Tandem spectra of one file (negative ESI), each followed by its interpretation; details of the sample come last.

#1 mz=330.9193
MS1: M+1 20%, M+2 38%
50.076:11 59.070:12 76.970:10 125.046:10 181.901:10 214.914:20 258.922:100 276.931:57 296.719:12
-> Reads as inorganic or metal-containing ion. Estimated probability 0.80. Retention time: 7.6 min. CE 77.

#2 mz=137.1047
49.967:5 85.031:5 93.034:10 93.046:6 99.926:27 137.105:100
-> No annotation. The spectrum may be mixed. Retention time: 7.7 min. CE 77.

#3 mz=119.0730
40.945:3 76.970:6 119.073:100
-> Reads as inorganic or metal-containing ion. This scan alone may not settle the call. Estimated probability 0.78. Retention time: 7.7 min. CE 77.

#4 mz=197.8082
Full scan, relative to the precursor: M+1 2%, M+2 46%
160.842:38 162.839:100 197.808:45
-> Reads as inorganic or metal-containing ion. This scan alone may not settle the call. Estimated probability 0.78. Retention time: 7.7 min. CE 77.

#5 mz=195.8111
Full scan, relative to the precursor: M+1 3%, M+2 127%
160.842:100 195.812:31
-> Reads as inorganic or metal-containing ion. This scan alone may not settle the call. Estimated probability 0.77. Retention time: 7.7 min. CE 77.

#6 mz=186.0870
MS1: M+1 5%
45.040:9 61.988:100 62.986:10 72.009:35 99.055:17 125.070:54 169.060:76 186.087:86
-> Precursor loses NH3 to 169.060. Retention time: 7.7 min. CE 77.

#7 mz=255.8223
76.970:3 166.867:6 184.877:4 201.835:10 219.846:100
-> Reads as inorganic or metal-containing ion. Estimated probability 0.80. Retention time: 7.7 min. CE 77.

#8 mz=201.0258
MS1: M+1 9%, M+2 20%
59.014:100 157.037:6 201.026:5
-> Candidate ion formulas, none certain: C5H13O4S2-, score 0.09. Retention time: 7.7 min. CE 77.

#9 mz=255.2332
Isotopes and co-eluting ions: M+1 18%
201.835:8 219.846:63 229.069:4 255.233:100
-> Best ion formula, uncertain: C16H31O2-. Retention time: 7.7 min. CE 77.

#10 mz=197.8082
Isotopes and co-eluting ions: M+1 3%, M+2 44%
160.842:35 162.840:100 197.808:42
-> Reads as inorganic or metal-containing ion. This scan alone may not settle the call. Estimated probability 0.78. Retention time: 7.7 min. CE 77.

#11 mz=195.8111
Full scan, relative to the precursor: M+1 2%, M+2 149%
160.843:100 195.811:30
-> Reads as inorganic or metal-containing ion. This scan alone may not settle the call. Estimated probability 0.77. Retention time: 7.7 min. CE 77.

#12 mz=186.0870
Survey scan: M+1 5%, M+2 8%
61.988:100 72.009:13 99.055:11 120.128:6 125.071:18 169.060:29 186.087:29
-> Precursor loses NH3 to 169.060. Retention time: 7.7 min. CE 77.

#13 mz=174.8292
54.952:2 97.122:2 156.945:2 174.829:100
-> Reads as inorganic or metal-containing ion. This scan alone may not settle the call. Estimated probability 0.78. Retention time: 7.7 min. CE 77.

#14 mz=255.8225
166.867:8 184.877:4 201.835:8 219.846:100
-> Reads as inorganic or metal-containing ion. Estimated probability 0.80. Retention time: 7.7 min. CE 77.

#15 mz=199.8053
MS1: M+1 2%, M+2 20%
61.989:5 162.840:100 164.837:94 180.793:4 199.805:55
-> Reads as inorganic or metal-containing ion. This scan alone may not settle the call. Estimated probability 0.78. Retention time: 7.7 min. CE 77.

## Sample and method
Organism: Escherichia coli
Acquired on: Thermo Orbitrap Exploris 240
Preparation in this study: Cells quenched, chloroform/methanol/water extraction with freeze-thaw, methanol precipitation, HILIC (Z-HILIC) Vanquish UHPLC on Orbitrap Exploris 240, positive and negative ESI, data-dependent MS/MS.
This injection: time: 2 h; dose: 4x MIC; strain: clinical isolate; material: bacterial cell pellet
Data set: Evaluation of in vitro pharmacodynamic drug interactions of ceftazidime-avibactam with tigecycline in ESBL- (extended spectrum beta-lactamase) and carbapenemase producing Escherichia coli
